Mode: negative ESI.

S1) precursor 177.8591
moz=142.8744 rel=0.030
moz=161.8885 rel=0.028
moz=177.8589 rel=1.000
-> Likely inorganic or metal-containing ion. This scan alone may not settle the call. It comes off at 1817 s. Collision energy 21.5.

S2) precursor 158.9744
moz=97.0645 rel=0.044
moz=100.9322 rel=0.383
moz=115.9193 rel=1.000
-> Likely inorganic or metal-containing ion. It comes off at 1817 s. Collision energy 21.5.

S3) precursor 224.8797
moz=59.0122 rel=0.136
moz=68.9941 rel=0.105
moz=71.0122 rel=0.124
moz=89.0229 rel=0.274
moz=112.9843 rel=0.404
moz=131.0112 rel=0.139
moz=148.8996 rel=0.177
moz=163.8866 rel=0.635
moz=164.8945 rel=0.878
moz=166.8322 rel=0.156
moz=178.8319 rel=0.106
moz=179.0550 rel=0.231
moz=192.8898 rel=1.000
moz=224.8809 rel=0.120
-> Likely inorganic or metal-containing ion. The spectrum may be mixed. It comes off at 1815 s. Collision energy 21.5.

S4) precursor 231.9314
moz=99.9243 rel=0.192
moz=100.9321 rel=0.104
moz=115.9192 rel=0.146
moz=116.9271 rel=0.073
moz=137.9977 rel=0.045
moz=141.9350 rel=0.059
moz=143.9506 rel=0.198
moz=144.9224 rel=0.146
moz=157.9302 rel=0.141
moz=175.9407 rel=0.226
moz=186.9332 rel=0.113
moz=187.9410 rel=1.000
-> Likely inorganic or metal-containing ion. It comes off at 1818 s. Collision energy 21.5.

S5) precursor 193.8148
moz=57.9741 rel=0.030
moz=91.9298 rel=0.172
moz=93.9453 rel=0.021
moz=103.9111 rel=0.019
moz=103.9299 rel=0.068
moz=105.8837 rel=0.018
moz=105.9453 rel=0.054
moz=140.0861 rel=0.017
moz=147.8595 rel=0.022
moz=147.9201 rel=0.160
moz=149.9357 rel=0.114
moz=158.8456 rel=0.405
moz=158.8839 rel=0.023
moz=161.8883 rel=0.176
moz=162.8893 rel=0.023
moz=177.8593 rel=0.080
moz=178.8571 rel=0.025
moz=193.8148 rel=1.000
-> Likely inorganic or metal-containing ion. The spectrum may be mixed. It comes off at 1817 s. Collision energy 21.5.

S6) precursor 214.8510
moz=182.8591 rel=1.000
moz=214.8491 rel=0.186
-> Likely inorganic or metal-containing ion. This scan alone may not settle the call. The spectrum may be mixed. It comes off at 1816 s. Collision energy 21.5.

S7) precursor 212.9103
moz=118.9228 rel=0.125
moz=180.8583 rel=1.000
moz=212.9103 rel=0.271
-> Likely inorganic or metal-containing ion. The spectrum may be mixed. It comes off at 1816 s. Collision energy 21.5.

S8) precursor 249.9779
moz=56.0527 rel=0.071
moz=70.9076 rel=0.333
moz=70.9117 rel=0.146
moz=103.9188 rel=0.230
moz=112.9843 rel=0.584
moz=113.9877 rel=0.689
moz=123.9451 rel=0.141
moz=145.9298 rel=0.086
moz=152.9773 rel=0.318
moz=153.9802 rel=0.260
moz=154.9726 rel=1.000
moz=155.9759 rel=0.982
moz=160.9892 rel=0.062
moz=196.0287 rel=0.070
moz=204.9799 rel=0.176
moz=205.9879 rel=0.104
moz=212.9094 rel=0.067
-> Likely inorganic or metal-containing ion. The spectrum may be mixed. It comes off at 1817 s. Collision energy 21.5.

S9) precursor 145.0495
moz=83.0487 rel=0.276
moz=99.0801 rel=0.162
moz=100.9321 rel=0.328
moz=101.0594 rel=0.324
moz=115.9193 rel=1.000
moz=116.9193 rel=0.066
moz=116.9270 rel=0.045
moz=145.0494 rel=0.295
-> Likely inorganic or metal-containing ion. This scan alone may not settle the call. The spectrum may be mixed. It comes off at 1815 s. Collision energy 21.5.

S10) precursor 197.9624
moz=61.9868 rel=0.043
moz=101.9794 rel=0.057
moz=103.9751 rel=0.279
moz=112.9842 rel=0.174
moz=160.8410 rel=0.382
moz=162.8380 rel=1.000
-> Likely inorganic or metal-containing ion. The spectrum may be mixed. It comes off at 1816 s. Collision energy 21.5.

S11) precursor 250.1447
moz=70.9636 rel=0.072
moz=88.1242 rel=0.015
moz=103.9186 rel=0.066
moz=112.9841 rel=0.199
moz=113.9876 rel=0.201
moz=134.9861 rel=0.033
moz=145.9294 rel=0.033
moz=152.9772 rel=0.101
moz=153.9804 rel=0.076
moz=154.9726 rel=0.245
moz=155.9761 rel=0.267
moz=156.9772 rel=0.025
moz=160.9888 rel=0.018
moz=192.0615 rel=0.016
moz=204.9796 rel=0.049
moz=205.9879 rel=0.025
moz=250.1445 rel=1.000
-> Likely inorganic or metal-containing ion. The spectrum may be mixed. It comes off at 1815 s. Collision energy 21.5.

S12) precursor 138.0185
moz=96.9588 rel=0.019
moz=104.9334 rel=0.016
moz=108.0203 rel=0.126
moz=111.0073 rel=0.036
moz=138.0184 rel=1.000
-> Likely inorganic or metal-containing ion. This scan alone may not settle the call. It comes off at 1816 s. Collision energy 21.5.

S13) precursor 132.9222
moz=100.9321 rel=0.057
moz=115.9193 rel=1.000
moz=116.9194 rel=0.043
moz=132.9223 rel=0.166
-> Likely inorganic or metal-containing ion. This scan alone may not settle the call. It comes off at 1818 s. Collision energy 21.5.

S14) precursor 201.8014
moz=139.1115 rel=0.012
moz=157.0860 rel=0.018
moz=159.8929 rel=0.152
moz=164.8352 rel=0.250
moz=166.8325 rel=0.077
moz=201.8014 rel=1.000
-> Likely inorganic or metal-containing ion. It comes off at 1816 s. Collision energy 21.5.

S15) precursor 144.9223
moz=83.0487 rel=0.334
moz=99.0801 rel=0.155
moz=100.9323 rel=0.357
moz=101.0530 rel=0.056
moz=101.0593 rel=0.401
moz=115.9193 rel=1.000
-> Likely inorganic or metal-containing ion. It comes off at 1818 s. Collision energy 21.5.

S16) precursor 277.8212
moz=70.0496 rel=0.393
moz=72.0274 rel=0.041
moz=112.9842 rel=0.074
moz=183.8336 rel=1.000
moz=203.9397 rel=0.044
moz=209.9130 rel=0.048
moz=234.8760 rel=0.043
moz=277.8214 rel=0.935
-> Likely inorganic or metal-containing ion. This scan alone may not settle the call. It comes off at 1817 s. Collision energy 21.5.

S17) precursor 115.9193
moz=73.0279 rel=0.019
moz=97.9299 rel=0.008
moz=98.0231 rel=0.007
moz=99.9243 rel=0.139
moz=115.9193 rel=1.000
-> Likely inorganic or metal-containing ion. It comes off at 1818 s. Collision energy 21.5.

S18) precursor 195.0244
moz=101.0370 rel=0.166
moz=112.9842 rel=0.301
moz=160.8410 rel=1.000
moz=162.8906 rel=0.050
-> Likely inorganic or metal-containing ion. The spectrum may be mixed. It comes off at 1817 s. Collision energy 21.5.

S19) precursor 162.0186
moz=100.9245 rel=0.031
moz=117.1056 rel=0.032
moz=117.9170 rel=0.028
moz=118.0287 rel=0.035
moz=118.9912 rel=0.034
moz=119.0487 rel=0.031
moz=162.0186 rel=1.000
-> Likely inorganic or metal-containing ion. This scan alone may not settle the call. It comes off at 1817 s. Collision energy 21.5.

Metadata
Sample origin: Solanum lycopersicum
Mass spectrometer: Thermo Q Exactive Plus Orbitrap
This injection: material: roots; extract: isopropanol/chloroform/methanol lipid extraction; method: C30 reversed phase, negative mode; strain: Moneymaker; treatment: control (no waterlogging); chromatography: Reversed phase; Thermo Accucore C30 (150 x 2.1mm,2.6um)
Title: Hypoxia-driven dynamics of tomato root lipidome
